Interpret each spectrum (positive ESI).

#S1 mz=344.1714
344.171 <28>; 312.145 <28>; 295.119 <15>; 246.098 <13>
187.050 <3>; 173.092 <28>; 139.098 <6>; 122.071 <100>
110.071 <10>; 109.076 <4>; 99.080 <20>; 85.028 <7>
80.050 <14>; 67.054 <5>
Losses from the precursor: CH4O to 312.145. Likely formula C17H21N5O3 ([M+H]+, ion C17H22N5O3+). Confidence 0.83. Elutes at 3.0 min.

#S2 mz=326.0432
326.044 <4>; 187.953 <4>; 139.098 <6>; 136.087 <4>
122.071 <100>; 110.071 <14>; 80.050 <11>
By mass alone: 122.071 C6H8N3+, 110.071 C5H8N3+, 80.050 C5H6N+. Candidate ion formulas, none certain: C12H12N3O6S+ (score 0.34, explains 83%). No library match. Elutes at 3.0 min.

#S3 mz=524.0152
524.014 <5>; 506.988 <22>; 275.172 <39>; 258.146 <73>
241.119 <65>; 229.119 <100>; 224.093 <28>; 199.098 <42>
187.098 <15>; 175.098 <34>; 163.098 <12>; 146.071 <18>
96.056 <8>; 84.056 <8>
Losses from the precursor: NH3 to 506.988. By mass alone: 163.098 C8H11N4+, 146.071 C8H8N3+, 84.056 C3H6N3+. No formula scored well. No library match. Elutes at 2.9 min.

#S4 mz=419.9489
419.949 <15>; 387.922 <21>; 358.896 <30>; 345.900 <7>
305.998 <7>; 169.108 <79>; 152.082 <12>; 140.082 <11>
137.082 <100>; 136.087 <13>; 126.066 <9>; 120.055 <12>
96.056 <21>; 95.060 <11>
Losses from the precursor: CH4O to 387.922. By mass alone: 169.108 C7H13N4O+, 137.082 C6H9N4+, 96.056 C4H6N3+. No formula scored well. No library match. Elutes at 2.9 min.

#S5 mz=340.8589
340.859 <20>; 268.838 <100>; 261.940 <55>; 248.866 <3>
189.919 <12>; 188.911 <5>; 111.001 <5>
Reads as inorganic or metal-containing ion. Confidence 0.80. Elutes at 2.9 min.

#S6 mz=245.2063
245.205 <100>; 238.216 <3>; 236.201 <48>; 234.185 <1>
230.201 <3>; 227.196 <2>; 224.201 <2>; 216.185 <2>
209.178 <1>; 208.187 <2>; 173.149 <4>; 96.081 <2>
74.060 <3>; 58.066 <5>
By mass alone: 58.066 C3H8N+. No formula scored well. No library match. Elutes at 2.8 min.

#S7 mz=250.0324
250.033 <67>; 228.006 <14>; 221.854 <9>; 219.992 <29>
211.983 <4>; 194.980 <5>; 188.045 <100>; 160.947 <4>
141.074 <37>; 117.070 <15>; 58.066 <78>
No formula scored well. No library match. Elutes at 3.0 min.

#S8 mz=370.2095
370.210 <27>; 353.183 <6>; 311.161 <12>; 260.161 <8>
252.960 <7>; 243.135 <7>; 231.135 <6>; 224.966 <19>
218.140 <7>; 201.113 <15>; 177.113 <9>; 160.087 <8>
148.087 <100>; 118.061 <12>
Likely formula C17H23N9O ([M+H]+, ion C17H24N9O+). Confidence 0.80. Elutes at 2.9 min.

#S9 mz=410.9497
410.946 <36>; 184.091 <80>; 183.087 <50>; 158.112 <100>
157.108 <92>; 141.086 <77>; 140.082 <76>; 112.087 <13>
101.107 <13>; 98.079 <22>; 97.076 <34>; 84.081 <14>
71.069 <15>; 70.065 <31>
By mass alone: 157.108 C6H13N4O+, 140.082 C6H10N3O+, 97.076 C5H9N2+. No formula scored well. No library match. Elutes at 3.0 min.

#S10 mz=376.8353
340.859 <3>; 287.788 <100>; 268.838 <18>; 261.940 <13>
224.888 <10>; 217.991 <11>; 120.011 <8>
Reads as inorganic or metal-containing ion. Confidence 0.80. Elutes at 2.8 min.

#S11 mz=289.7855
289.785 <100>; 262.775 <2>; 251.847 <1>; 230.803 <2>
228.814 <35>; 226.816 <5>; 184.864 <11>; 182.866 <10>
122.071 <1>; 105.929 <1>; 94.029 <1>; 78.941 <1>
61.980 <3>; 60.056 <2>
Reads as inorganic or metal-containing ion. Confidence 0.80. Elutes at 2.8 min.

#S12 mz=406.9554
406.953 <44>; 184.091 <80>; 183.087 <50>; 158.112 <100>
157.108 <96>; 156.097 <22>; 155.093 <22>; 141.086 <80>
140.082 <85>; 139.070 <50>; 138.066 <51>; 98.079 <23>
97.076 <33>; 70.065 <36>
By mass alone: 157.108 C6H13N4O+, 140.082 C6H10N3O+, 138.066 C6H8N3O+. No formula scored well. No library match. Elutes at 3.0 min.

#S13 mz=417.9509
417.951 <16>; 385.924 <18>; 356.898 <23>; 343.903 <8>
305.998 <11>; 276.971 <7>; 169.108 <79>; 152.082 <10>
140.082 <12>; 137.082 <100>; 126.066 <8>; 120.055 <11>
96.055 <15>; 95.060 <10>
Losses from the precursor: CH4O to 385.924. By mass alone: 169.108 C7H13N4O+, 137.082 C6H9N4+, 96.055 C4H6N3+. No formula scored well. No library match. Elutes at 2.9 min.

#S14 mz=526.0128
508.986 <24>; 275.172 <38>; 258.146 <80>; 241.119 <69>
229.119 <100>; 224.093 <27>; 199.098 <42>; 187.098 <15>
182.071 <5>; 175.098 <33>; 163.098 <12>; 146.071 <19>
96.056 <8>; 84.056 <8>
Losses from the precursor: NH3 to 508.986. By mass alone: 163.098 C8H11N4+, 146.071 C8H8N3+, 84.056 C3H6N3+. No formula scored well. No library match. Elutes at 2.9 min.

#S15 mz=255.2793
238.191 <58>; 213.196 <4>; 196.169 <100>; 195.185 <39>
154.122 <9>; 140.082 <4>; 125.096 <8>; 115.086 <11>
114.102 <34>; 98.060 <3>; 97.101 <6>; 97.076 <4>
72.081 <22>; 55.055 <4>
By mass alone: 97.101 C7H13+, 72.081 C4H10N+. No formula scored well. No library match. Elutes at 3.0 min.

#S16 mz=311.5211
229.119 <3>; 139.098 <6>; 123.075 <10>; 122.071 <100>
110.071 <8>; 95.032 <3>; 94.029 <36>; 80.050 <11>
By mass alone: 110.071 C5H8N3+, 94.029 C5H4NO+, 80.050 C5H6N+. No formula scored well. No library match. Elutes at 2.9 min.

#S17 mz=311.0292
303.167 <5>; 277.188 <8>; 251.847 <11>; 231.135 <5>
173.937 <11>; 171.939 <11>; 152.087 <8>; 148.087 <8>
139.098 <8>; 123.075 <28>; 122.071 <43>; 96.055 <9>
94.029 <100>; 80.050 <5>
By mass alone: 96.055 C4H6N3+, 94.029 C5H4NO+, 80.050 C5H6N+. No formula scored well. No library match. Elutes at 3.0 min.

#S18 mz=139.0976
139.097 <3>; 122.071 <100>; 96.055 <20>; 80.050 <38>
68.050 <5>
Losses from the precursor: NH3 to 122.071. Likely formula C6H10N4 ([M+H]+, ion C6H11N4+). Confidence 0.85. Elutes at 3.0 min.

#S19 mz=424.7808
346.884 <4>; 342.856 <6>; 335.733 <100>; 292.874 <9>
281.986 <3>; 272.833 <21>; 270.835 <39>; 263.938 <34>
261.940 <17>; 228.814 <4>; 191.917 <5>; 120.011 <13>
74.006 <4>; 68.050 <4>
Reads as inorganic or metal-containing ion. Confidence 0.65. Elutes at 2.9 min.

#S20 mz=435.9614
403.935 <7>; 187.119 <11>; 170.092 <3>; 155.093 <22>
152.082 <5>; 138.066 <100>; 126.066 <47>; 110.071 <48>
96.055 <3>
By mass alone: 138.066 C6H8N3O+, 126.066 C5H8N3O+, 110.071 C5H8N3+. Possible markers: 110.071 (histidine immonium). No formula scored well. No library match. Elutes at 2.8 min.

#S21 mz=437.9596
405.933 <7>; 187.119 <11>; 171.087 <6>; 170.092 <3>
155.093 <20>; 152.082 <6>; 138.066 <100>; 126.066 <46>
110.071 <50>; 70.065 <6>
By mass alone: 138.066 C6H8N3O+, 126.066 C5H8N3O+, 110.071 C5H8N3+. Possible markers: 110.071 (histidine immonium). No formula scored well. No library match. Elutes at 2.8 min.

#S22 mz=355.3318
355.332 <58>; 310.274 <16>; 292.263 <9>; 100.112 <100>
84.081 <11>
Losses from the precursor: C2H7N to 310.274. Likely formula C21H42N2O2 ([M+H]+, ion C21H43N2O2+). Confidence 0.88. Elutes at 2.9 min.

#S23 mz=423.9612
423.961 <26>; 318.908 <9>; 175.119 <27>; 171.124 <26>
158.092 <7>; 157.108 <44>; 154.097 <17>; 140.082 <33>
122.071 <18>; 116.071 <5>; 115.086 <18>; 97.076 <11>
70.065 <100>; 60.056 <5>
By mass alone: 157.108 C6H13N4O+, 140.082 C6H10N3O+, 70.065 C4H8N+. Possible markers: 70.065 (proline immonium). No formula scored well. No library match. Elutes at 3.0 min.

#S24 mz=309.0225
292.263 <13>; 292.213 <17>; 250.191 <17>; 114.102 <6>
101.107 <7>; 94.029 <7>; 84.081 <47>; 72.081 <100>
By mass alone: 101.107 C5H13N2+, 84.081 C5H10N+, 72.081 C4H10N+. Possible markers: 84.081 (lysine or pipecolate immonium). Candidate ion formulas, none certain: C13H14BrN2O2+ (score 0.28, explains 51%). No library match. Elutes at 3.0 min.

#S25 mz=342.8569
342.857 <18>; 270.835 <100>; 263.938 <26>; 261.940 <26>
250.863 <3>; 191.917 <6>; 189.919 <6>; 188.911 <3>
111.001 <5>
Reads as inorganic or metal-containing ion. Confidence 0.80. Elutes at 2.8 min.

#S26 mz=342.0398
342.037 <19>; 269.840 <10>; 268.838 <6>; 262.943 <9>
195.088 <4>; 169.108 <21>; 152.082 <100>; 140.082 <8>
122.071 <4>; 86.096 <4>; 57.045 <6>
By mass alone: 152.082 C7H10N3O+, 140.082 C6H10N3O+, 57.045 C2H5N2+. No formula scored well. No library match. Elutes at 2.8 min.

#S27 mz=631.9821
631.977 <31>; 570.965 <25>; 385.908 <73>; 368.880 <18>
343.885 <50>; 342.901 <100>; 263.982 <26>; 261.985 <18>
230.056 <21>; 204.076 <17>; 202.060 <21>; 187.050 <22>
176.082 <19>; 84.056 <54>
By mass alone: 84.056 C3H6N3+. No formula scored well. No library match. Elutes at 2.9 min.

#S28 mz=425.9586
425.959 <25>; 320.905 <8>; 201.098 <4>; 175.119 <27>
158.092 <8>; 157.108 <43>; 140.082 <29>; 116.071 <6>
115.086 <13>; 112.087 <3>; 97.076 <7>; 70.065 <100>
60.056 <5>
By mass alone: 157.108 C6H13N4O+, 140.082 C6H10N3O+, 70.065 C4H8N+. Possible markers: 70.065 (proline immonium). No formula scored well. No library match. Elutes at 3.0 min.

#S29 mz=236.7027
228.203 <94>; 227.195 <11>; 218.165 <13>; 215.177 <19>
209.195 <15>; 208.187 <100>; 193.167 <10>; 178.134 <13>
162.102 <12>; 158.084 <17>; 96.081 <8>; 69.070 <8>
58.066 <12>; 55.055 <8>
No formula scored well. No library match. Elutes at 3.0 min.

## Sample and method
Source given for the study: environmental samples
Mass spectrometer: Q Exactive
Method: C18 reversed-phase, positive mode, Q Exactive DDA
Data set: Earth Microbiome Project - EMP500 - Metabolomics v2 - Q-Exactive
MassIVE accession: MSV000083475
